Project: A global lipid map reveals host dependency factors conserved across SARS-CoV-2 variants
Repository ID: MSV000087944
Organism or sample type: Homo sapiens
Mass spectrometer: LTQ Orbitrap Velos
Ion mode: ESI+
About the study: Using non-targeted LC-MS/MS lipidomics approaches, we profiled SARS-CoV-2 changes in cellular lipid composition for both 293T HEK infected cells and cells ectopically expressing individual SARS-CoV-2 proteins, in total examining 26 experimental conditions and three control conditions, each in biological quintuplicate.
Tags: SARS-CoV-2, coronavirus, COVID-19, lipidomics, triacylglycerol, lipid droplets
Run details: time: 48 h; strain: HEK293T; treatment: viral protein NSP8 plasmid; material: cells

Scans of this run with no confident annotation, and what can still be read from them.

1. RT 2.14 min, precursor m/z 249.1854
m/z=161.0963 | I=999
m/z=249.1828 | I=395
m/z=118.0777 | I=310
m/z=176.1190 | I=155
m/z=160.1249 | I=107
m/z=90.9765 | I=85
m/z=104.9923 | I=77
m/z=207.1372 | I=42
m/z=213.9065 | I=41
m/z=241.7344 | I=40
Ion formula probably C16H25O2+. Possibly formed in the source. Estimated probability 0.58.
Annotated peaks: 249.1828: C16H25O2+ precursor; 207.1372: C13H19O2+ (C3H6 lost); 176.1190: C12H16O+•; 161.0963: C11H13O+ (C5H12O lost); 160.1249: C12H16+•; 118.0777: C9H10+•

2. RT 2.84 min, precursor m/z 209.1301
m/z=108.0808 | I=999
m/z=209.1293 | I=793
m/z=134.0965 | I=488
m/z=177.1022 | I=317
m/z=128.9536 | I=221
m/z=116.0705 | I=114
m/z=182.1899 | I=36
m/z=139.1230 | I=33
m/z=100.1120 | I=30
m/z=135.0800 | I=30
Fragments with one fitting formula: 134.0965 C9H12N+, 116.0705 C5H10NO2+, 108.0808 C7H10N+. Formula: undetermined. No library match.

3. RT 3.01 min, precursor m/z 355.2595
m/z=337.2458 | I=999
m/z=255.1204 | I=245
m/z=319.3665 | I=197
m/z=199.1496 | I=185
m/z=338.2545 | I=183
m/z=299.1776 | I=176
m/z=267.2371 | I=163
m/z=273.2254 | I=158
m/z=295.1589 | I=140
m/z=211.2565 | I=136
Ion formula probably C19H35N2O4+. Much of the strong signal is not assigned to this ion.
